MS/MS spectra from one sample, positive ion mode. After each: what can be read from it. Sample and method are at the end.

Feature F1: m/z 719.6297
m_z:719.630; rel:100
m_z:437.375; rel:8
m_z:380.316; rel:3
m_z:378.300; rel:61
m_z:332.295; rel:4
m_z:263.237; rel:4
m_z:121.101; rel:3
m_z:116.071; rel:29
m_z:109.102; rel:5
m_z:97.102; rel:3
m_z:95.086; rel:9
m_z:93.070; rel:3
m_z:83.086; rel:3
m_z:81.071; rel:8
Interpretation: Ion formula probably C44H83N2O5+. Confidence 0.52. Observed at 446 s.
Peaks: 719.630 C44H83N2O5+ (precursor) | 437.375 C26H49N2O3+ | 380.316 C23H42NO3+ | 378.300 C23H40NO3+ | 332.295 C22H38NO+ | 263.237 C18H31O+ | 121.101 C9H13+ | 116.071 C5H10NO2+ | 109.102 C8H13+ | 97.102 C7H13+ | 95.086 C7H11+ | 93.070 C7H9+ | 83.086 C6H11+ | 81.071 C6H9+

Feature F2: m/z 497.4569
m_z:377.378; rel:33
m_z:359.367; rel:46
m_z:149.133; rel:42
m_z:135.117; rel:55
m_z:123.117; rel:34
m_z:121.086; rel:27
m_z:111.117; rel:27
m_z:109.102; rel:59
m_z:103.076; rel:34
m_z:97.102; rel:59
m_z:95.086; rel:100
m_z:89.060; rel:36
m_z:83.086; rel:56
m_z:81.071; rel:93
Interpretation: Ion formula probably C31H61O4+. Confidence 0.67. Observed at 445 s.
Peaks: 377.378 C26H49O+ | 149.133 C11H17+ | 135.117 C10H15+ | 123.117 C9H15+ | 121.086 C5H13O3+ | 111.117 C8H15+ | 109.102 C8H13+ | 103.076 C5H11O2+ | 97.102 C7H13+ | 95.086 C7H11+ | 83.086 C6H11+ | 81.071 C6H9+

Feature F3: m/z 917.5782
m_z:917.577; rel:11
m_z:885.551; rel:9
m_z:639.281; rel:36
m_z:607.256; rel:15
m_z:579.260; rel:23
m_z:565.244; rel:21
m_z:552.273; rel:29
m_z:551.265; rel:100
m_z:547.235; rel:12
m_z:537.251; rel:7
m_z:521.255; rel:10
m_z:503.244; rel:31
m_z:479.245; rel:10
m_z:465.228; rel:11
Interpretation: Ion formula probably C56H77N4O7+. Confidence 0.54. Observed at 447 s.
Peaks: 917.577 C56H77N4O7+ (precursor) | 885.551 C55H73N4O6+ | 639.281 C36H39N4O7+ | 607.256 C35H35N4O6+ | 579.260 C34H35N4O5+ | 565.244 C33H33N4O5+ | 551.265 C33H35N4O4+ | 547.235 C33H31N4O4+ | 537.251 C32H33N4O4+
Structure candidates for C56H76N4O7 [M+H]+, most likely first: C=Cc1c(C)c2cc3nc(c4c5nc(cc6[nH]c(cc1[nH]2)c(C)c6CC)C(C)=C5C(=O)OC4(OC)C(=O)OC)C(CCC(=O)OCC=C(C)CCCC(C)CCCC(C)CCCC(C)C)C3C, p=27% | C=Cc1c2[nH]c(c1C)C=C1N=C(C(=C(O)C(=O)OC)C3=NC(=CC4=NC(=C2)C(C)=C4CC)C(C)=C3C(=O)OC)C(CCC(=O)OCC=C(C)CCCC(C)CCCC(C)CCCC(C)C)C1C, p=4% | something else, p=69%

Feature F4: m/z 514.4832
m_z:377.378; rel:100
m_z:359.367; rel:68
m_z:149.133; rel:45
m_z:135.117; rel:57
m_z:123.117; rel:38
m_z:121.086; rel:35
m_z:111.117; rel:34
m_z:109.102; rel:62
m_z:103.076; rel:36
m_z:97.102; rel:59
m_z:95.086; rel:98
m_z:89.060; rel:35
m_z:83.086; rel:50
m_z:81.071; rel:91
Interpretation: Ion formula probably C31H64NO4+. Confidence 0.81. Observed at 441 s.
Peaks: 149.133 C11H17+ | 135.117 C10H15+ | 123.117 C9H15+ | 121.086 C5H13O3+ | 111.117 C8H15+ | 109.102 C8H13+ | 103.076 C5H11O2+ | 97.102 C7H13+ | 95.086 C7H11+ | 83.086 C6H11+ | 81.071 C6H9+

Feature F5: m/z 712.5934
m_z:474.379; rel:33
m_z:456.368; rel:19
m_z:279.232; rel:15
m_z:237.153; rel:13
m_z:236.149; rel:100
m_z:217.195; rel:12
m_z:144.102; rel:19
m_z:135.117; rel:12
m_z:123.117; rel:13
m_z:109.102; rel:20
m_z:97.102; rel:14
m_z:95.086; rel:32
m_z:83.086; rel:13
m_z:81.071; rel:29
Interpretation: Low-mass fragments fit 144.102 C7H14NO2+, 135.117 C10H15+, 123.117 C9H15+, 109.102 C8H13+, 97.102 C7H13+, 95.086 C7H11+, 83.086 C6H11+, 81.071 C6H9+. Observed at 442 s.

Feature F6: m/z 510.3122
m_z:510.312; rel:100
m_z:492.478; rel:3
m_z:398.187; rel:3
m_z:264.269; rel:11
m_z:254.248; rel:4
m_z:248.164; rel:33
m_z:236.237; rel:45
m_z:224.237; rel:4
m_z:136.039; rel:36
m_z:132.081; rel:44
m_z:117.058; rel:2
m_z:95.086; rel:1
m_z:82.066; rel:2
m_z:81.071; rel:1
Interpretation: Tentatively Cyasorb, CCCCCCCCOc1ccc(-c2nc(-c3ccc(C)cc3C)nc(-c3ccc(C)cc3C)n2)c(O)c1 or a related isomer (C33H39N3O2, [M+H]+). Likely class: Phenol ethers. Confidence 0.61. Observed at 456 s.
Peaks: 510.312 C33H40N3O2+ (precursor) | 398.187 C25H24N3O2+ | 248.164 C15H22NO2+ | 236.237 C16H30N+ | 224.237 C15H30N+ | 136.039 C7H6NO2+ | 132.081 C9H10N+ | 82.066 C5H8N+
Structure candidates for C33H39N3O2 [M+H]+, most likely first: Cyasorb, CCCCCCCCOc1ccc(-c2nc(-c3ccc(C)cc3C)nc(-c3ccc(C)cc3C)n2)c(O)c1, p=34% | CCCCC(CC)COc1ccc(-c2nc(-c3ccc(C)cc3C)nc(-c3ccc(C)cc3C)n2)c(O)c1, p=5% | something else, p=61%

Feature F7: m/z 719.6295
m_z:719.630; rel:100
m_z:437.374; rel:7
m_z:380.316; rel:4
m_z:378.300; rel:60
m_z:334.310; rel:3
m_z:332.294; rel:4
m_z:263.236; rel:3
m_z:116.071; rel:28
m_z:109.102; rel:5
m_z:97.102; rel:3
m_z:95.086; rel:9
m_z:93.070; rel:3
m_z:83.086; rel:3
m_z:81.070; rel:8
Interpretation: Ion formula probably C44H83N2O5+. Confidence 0.52. Observed at 452 s.
Peaks: 719.630 C44H83N2O5+ (precursor) | 437.374 C26H49N2O3+ | 380.316 C23H42NO3+ | 378.300 C23H40NO3+ | 334.310 C22H40NO+ | 332.294 C22H38NO+ | 263.236 C18H31O+ | 116.071 C5H10NO2+ | 109.102 C8H13+ | 97.102 C7H13+ | 95.086 C7H11+ | 93.070 C7H9+ | 83.086 C6H11+ | 81.070 C6H9+

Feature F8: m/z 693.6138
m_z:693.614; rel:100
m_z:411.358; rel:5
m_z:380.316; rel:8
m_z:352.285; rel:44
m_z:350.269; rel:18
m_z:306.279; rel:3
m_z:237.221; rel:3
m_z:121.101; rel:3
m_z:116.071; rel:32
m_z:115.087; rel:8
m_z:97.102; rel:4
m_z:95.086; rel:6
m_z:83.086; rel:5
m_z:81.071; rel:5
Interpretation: Ion formula probably C42H81N2O5+. Confidence 0.77. Observed at 451 s.
Peaks: 693.614 C42H81N2O5+ (precursor) | 411.358 C24H47N2O3+ | 380.316 C23H42NO3+ | 352.285 C21H38NO3+ | 350.269 C21H36NO3+ | 306.279 C20H36NO+ | 237.221 C16H29O+ | 121.101 C9H13+ | 116.071 C5H10NO2+ | 115.087 C5H11N2O+ | 97.102 C7H13+ | 95.086 C7H11+ | 83.086 C6H11+ | 81.071 C6H9+

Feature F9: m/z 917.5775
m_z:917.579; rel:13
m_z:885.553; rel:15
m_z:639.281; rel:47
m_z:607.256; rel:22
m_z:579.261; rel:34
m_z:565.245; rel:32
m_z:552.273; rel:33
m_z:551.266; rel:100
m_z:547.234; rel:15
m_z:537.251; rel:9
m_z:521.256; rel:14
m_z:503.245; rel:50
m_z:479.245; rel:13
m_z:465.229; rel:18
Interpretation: Ion formula probably C56H77N4O7+. Confidence 0.54. Observed at 453 s.
Peaks: 917.579 C56H77N4O7+ (precursor) | 885.553 C55H73N4O6+ | 639.281 C36H39N4O7+ | 607.256 C35H35N4O6+ | 579.261 C34H35N4O5+ | 565.245 C33H33N4O5+ | 551.266 C33H35N4O4+ | 547.234 C33H31N4O4+ | 537.251 C32H33N4O4+
Structure candidates for C56H76N4O7 [M+H]+, most likely first: C=Cc1c(C)c2cc3nc(c4c5nc(cc6[nH]c(cc1[nH]2)c(C)c6CC)C(C)=C5C(=O)OC4(OC)C(=O)OC)C(CCC(=O)OCC=C(C)CCCC(C)CCCC(C)CCCC(C)C)C3C, p=27% | C=Cc1c2[nH]c(c1C)C=C1N=C(C(=C(O)C(=O)OC)C3=NC(=CC4=NC(=C2)C(C)=C4CC)C(C)=C3C(=O)OC)C(CCC(=O)OCC=C(C)CCCC(C)CCCC(C)CCCC(C)C)C1C, p=4% | something else, p=69%

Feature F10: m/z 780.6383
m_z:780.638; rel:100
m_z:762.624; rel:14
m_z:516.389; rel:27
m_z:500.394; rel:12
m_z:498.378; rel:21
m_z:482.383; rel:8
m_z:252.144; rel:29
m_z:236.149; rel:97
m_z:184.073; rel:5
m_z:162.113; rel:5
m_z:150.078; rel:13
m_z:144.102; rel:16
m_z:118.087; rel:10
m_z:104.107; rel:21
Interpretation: Ion formula probably C46H86NO8+. A better scan would help confirm this. Confidence 0.86. Observed at 448 s.
Peaks: 780.638 C46H86NO8+ (precursor) | 762.624 C46H84NO7+ | 516.389 C28H54NO7+ | 500.394 C28H54NO6+ | 498.378 C28H52NO6+ | 482.383 C28H52NO5+ | 252.144 C10H22NO6+ | 236.149 C10H22NO5+ | 162.113 C7H16NO3+ | 144.102 C7H14NO2+ | 118.087 C5H12NO2+ | 104.107 C5H14NO+

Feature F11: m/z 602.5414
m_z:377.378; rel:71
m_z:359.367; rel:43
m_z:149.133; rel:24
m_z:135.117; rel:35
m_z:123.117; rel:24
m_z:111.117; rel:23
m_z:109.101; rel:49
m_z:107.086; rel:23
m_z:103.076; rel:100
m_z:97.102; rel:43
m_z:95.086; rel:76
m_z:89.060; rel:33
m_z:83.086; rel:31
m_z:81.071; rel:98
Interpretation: Low-mass fragments fit 149.133 C11H17+, 135.117 C10H15+, 123.117 C9H15+, 111.117 C8H15+, 109.101 C8H13+, 107.086 C8H11+, 103.076 C5H11O2+, 97.102 C7H13+, 95.086 C7H11+, 89.060 C4H9O2+, 83.086 C6H11+, 81.071 C6H9+. Commonly read as 89.060 (polyethylene glycol unit), though other structures fit. Observed at 454 s.

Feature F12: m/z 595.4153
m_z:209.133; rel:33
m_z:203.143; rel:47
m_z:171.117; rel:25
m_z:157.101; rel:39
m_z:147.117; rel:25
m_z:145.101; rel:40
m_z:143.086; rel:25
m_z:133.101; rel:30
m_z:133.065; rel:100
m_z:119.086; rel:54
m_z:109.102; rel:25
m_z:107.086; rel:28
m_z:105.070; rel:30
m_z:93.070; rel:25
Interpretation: Ion formula probably C41H55O3+. Confidence 0.58. Observed at 440 s.
Peaks: 209.133 C16H17+ | 203.143 C14H19O+ | 171.117 C13H15+ | 157.101 C12H13+ | 147.117 C11H15+ | 145.101 C11H13+ | 143.086 C11H11+ | 133.101 C10H13+ | 133.065 C9H9O+ | 119.086 C9H11+ | 109.102 C8H13+ | 107.086 C8H11+ | 105.070 C8H9+ | 93.070 C7H9+

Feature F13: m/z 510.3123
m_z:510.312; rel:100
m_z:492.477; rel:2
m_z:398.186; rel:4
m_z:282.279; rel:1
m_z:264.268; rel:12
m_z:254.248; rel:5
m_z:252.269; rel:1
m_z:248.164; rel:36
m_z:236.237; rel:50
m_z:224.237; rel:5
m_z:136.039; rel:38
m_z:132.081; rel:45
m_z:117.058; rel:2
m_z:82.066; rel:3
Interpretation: Tentatively Cyasorb, CCCCCCCCOc1ccc(-c2nc(-c3ccc(C)cc3C)nc(-c3ccc(C)cc3C)n2)c(O)c1 or a related isomer (C33H39N3O2, [M+H]+). Likely class: Phenol ethers. Confidence 0.61. Observed at 450 s.
Peaks: 510.312 C33H40N3O2+ (precursor) | 398.186 C25H24N3O2+ | 248.164 C15H22NO2+ | 236.237 C16H30N+ | 224.237 C15H30N+ | 136.039 C7H6NO2+ | 132.081 C9H10N+ | 82.066 C5H8N+
Structure candidates for C33H39N3O2 [M+H]+, most likely first: Cyasorb, CCCCCCCCOc1ccc(-c2nc(-c3ccc(C)cc3C)nc(-c3ccc(C)cc3C)n2)c(O)c1, p=34% | CCCCC(CC)COc1ccc(-c2nc(-c3ccc(C)cc3C)nc(-c3ccc(C)cc3C)n2)c(O)c1, p=5% | something else, p=61%

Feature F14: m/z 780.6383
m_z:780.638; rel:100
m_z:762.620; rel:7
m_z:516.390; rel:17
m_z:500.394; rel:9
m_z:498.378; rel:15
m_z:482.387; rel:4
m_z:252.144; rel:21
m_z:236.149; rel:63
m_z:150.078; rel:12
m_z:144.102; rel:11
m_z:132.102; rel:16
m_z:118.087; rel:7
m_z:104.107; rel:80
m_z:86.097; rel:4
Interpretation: Ion formula probably C46H86NO8+. A better scan would help confirm this. Confidence 0.89. Observed at 454 s.
Peaks: 780.638 C46H86NO8+ (precursor) | 516.390 C28H54NO7+ | 500.394 C28H54NO6+ | 498.378 C28H52NO6+ | 482.387 C28H52NO5+ | 252.144 C10H22NO6+ | 236.149 C10H22NO5+ | 144.102 C7H14NO2+ | 132.102 C6H14NO2+ | 118.087 C5H12NO2+ | 104.107 C5H14NO+ | 86.097 C5H12N+

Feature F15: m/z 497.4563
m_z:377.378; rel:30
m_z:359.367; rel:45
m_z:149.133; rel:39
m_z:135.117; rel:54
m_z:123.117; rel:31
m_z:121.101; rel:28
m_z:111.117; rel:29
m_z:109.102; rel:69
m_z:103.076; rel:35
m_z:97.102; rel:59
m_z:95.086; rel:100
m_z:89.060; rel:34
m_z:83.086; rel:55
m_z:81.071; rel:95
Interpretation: Ion formula probably C31H61O4+. Confidence 0.67. Observed at 451 s.
Peaks: 377.378 C26H49O+ | 149.133 C11H17+ | 135.117 C10H15+ | 123.117 C9H15+ | 121.101 C9H13+ | 111.117 C8H15+ | 109.102 C8H13+ | 103.076 C5H11O2+ | 97.102 C7H13+ | 95.086 C7H11+ | 83.086 C6H11+ | 81.071 C6H9+

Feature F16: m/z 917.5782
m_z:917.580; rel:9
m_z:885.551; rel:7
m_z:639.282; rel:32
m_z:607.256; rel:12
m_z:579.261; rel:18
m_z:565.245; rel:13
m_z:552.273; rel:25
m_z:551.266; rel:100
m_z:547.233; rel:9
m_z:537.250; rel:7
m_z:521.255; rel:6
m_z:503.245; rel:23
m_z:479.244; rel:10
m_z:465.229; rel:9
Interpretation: Ion formula probably C56H77N4O7+. Confidence 0.54. Observed at 441 s.
Peaks: 917.580 C56H77N4O7+ (precursor) | 885.551 C55H73N4O6+ | 639.282 C36H39N4O7+ | 607.256 C35H35N4O6+ | 579.261 C34H35N4O5+ | 565.245 C33H33N4O5+ | 551.266 C33H35N4O4+ | 547.233 C33H31N4O4+ | 537.250 C32H33N4O4+
Structure candidates for C56H76N4O7 [M+H]+, most likely first: C=Cc1c(C)c2cc3nc(c4c5nc(cc6[nH]c(cc1[nH]2)c(C)c6CC)C(C)=C5C(=O)OC4(OC)C(=O)OC)C(CCC(=O)OCC=C(C)CCCC(C)CCCC(C)CCCC(C)C)C3C, p=27% | C=Cc1c2[nH]c(c1C)C=C1N=C(C(=C(O)C(=O)OC)C3=NC(=CC4=NC(=C2)C(C)=C4CC)C(C)=C3C(=O)OC)C(CCC(=O)OCC=C(C)CCCC(C)CCCC(C)CCCC(C)C)C1C, p=4% | something else, p=69%

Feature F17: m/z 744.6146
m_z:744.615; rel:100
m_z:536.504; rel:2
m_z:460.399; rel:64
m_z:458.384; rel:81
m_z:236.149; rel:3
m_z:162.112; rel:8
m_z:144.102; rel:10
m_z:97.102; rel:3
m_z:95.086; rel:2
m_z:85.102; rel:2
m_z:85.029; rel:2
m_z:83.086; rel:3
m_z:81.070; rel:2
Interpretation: Tentative formulas, best first: C46H82NO6+ (100% of fragment height). If C46H82NO6+: assigned ions: 460.399 C26H54NO5+, 458.384 C26H52NO5+, 162.112 C7H16NO3+, 83.086 C6H11+. Observed at 449 s.

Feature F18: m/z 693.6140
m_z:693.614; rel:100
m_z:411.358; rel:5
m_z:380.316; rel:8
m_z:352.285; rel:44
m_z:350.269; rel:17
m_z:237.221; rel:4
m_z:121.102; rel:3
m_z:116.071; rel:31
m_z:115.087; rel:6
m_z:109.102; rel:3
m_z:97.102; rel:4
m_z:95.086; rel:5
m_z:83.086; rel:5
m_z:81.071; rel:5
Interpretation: Ion formula probably C42H81N2O5+. A better scan would help confirm this. Confidence 0.73. Observed at 445 s.
Peaks: 693.614 C42H81N2O5+ (precursor) | 411.358 C24H47N2O3+ | 380.316 C23H42NO3+ | 352.285 C21H38NO3+ | 350.269 C21H36NO3+ | 237.221 C16H29O+ | 121.102 C9H13+ | 116.071 C5H10NO2+ | 115.087 C5H11N2O+ | 109.102 C8H13+ | 97.102 C7H13+ | 95.086 C7H11+ | 83.086 C6H11+ | 81.071 C6H9+

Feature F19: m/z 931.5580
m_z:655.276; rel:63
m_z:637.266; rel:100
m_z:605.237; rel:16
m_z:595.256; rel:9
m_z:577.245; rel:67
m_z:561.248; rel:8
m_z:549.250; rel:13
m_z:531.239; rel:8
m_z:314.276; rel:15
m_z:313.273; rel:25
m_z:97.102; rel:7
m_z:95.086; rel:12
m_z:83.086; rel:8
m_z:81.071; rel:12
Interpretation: Low-mass fragments fit 97.102 C7H13+, 95.086 C7H11+, 83.086 C6H11+, 81.071 C6H9+. Observed at 452 s.

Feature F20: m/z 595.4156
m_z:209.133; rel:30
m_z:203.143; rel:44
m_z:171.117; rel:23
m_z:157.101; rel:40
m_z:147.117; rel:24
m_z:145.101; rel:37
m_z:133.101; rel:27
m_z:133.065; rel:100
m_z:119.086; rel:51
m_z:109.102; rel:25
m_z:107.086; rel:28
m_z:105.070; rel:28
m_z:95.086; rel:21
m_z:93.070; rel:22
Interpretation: Ion formula probably C41H55O3+. Confidence 0.58. Observed at 446 s.
Peaks: 209.133 C16H17+ | 203.143 C14H19O+ | 171.117 C13H15+ | 157.101 C12H13+ | 147.117 C11H15+ | 145.101 C11H13+ | 133.101 C10H13+ | 133.065 C9H9O+ | 119.086 C9H11+ | 109.102 C8H13+ | 107.086 C8H11+ | 105.070 C8H9+ | 95.086 C7H11+ | 93.070 C7H9+

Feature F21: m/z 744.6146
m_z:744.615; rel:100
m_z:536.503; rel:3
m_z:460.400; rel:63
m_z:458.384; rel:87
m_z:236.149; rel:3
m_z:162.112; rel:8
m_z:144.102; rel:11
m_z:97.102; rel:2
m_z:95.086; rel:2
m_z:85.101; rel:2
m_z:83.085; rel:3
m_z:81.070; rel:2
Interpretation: Tentative formulas, best first: C46H82NO6+ (100% of fragment height). If C46H82NO6+: fragment formulas: 536.503 C34H66NO3+, 460.400 C26H54NO5+, 458.384 C26H52NO5+, 162.112 C7H16NO3+. Observed at 444 s.

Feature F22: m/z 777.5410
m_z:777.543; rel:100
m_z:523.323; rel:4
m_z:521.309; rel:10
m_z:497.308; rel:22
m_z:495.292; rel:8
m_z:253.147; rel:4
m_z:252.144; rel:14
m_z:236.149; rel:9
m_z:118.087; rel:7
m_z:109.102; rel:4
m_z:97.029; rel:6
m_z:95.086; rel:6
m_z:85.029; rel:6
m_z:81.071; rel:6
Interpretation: Low-mass fragments fit 118.087 C5H12NO2+, 109.102 C8H13+, 97.029 C5H5O2+, 95.086 C7H11+, 85.029 C4H5O2+, 81.071 C6H9+. Observed at 454 s.

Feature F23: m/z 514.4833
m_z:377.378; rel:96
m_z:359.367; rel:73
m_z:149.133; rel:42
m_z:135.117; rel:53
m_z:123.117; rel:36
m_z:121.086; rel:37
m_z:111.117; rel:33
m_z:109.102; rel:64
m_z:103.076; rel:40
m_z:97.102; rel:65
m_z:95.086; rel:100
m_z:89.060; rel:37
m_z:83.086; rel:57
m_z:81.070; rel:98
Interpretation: Likely formula C31H60O4 ([M+NH4]+, ion C31H64NO4+). Confidence 0.80. Observed at 447 s.
Peaks: 149.133 C11H17+ | 135.117 C10H15+ | 123.117 C9H15+ | 121.086 C5H13O3+ | 111.117 C8H15+ | 109.102 C8H13+ | 103.076 C5H11O2+ | 97.102 C7H13+ | 95.086 C7H11+ | 83.086 C6H11+ | 81.070 C6H9+
Structure candidates for C31H60O4 [M+NH4]+, most likely first: CCCCCCCCC=CCCCCCCCCCCCCCCCC(=O)OC(COC)COC (in silico), p=9% | CCCCCCCCC=CCCCCCCCCCCCCCCCC(=O)OCC(COC)OC (in silico), p=5% | something else, p=86%

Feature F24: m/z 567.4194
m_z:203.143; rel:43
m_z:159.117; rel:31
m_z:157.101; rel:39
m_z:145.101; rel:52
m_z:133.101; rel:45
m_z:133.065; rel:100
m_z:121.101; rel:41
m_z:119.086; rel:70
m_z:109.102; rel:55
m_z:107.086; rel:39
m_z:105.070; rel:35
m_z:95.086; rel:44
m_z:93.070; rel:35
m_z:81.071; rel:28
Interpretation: Tentatively 4'-hydroxyechinenone, CC(C=CC=C(C)C=CC1=C(C)C(=O)CCC1(C)C)=CC=CC=C(C)C=CC=C(C)C=CC1=C(C)C(O)CCC1(C)C or a related isomer (C40H54O2, [M+H]+). Likely class: Prenol lipids. Confidence 0.51. Observed at 443 s.
Peaks: 203.143 C14H19O+ | 159.117 C12H15+ | 157.101 C12H13+ | 145.101 C11H13+ | 133.101 C10H13+ | 133.065 C9H9O+ | 121.101 C9H13+ | 119.086 C9H11+ | 109.102 C8H13+ | 107.086 C8H11+ | 105.070 C8H9+ | 95.086 C7H11+ | 93.070 C7H9+ | 81.071 C6H9+
Structure candidates for C40H54O2 [M+H]+, most likely first: 3'-Hydroxyechinenone, CC(C=CC=C(C)C=CC1=C(C)CC(O)CC1(C)C)=CC=CC=C(C)C=CC=C(C)C=CC1=C(C)C(=O)CCC1(C)C, p=17% | 4'-hydroxyechinenone, CC(C=CC=C(C)C=CC1=C(C)C(=O)CCC1(C)C)=CC=CC=C(C)C=CC=C(C)C=CC1=C(C)C(O)CCC1(C)C, p=10% | CC(C=CC=C(C)C=CC1=C(C)C(=O)CCC1(C)C)=CC=CC=C(C)C=CC=C(C)C=CC1=C(C)CCC(O)C1(C)C, p=4% | something else, p=69%

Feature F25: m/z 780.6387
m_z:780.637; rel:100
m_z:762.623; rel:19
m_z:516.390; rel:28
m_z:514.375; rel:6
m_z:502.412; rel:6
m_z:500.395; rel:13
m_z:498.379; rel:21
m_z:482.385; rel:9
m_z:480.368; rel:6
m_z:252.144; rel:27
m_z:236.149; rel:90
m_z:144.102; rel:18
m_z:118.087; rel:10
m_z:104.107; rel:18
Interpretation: Low-mass fragments fit 144.102 C7H14NO2+, 118.087 C5H12NO2+, 104.107 C5H14NO+. Commonly read as 104.107 (choline), though other structures fit. Observed at 442 s.

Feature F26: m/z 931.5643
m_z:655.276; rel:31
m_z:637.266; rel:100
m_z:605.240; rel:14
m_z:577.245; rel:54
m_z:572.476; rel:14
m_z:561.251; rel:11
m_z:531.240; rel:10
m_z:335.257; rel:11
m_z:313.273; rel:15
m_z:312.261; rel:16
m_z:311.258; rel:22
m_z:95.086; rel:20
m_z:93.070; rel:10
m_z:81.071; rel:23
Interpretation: Low-mass fragments fit 95.086 C7H11+, 93.070 C7H9+, 81.071 C6H9+. Observed at 442 s.

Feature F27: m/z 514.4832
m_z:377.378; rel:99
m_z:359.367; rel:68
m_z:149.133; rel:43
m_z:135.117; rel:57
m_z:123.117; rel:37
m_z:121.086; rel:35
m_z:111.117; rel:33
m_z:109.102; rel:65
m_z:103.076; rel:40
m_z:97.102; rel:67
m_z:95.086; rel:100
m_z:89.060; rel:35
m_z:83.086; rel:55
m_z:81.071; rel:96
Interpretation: Likely formula C31H60O4 ([M+NH4]+, ion C31H64NO4+). Confidence 0.80. Observed at 453 s.
Peaks: 149.133 C11H17+ | 135.117 C10H15+ | 123.117 C9H15+ | 121.086 C5H13O3+ | 111.117 C8H15+ | 109.102 C8H13+ | 103.076 C5H11O2+ | 97.102 C7H13+ | 95.086 C7H11+ | 83.086 C6H11+ | 81.071 C6H9+
Structure candidates for C31H60O4 [M+NH4]+, most likely first: CCCCCCCCC=CCCCCCCCCCCCCCCCC(=O)OC(COC)COC (in silico), p=9% | CCCCCCCCC=CCCCCCCCCCCCCCCCC(=O)OCC(COC)OC (in silico), p=5% | something else, p=86%

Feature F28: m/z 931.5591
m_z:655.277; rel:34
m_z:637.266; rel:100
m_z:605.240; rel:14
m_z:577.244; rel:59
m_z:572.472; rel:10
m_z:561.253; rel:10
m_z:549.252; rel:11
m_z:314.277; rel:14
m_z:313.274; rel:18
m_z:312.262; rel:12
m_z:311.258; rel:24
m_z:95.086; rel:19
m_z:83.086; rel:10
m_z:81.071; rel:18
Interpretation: Low-mass fragments fit 95.086 C7H11+, 83.086 C6H11+, 81.071 C6H9+. Observed at 445 s.

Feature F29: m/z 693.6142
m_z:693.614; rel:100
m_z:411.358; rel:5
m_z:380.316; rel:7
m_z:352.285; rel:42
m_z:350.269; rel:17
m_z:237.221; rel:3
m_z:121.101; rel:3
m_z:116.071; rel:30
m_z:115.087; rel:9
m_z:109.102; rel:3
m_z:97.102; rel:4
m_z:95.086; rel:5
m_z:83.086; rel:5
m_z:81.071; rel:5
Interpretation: Ion formula probably C42H81N2O5+. A better scan would help confirm this. Confidence 0.74. Observed at 456 s.
Peaks: 693.614 C42H81N2O5+ (precursor) | 411.358 C24H47N2O3+ | 380.316 C23H42NO3+ | 352.285 C21H38NO3+ | 350.269 C21H36NO3+ | 237.221 C16H29O+ | 121.101 C9H13+ | 116.071 C5H10NO2+ | 115.087 C5H11N2O+ | 109.102 C8H13+ | 97.102 C7H13+ | 95.086 C7H11+ | 83.086 C6H11+ | 81.071 C6H9+

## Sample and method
Instrument: Q Exactive
Preparation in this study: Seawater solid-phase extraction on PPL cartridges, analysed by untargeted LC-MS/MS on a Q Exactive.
This injection: run type: pooled QC
Title: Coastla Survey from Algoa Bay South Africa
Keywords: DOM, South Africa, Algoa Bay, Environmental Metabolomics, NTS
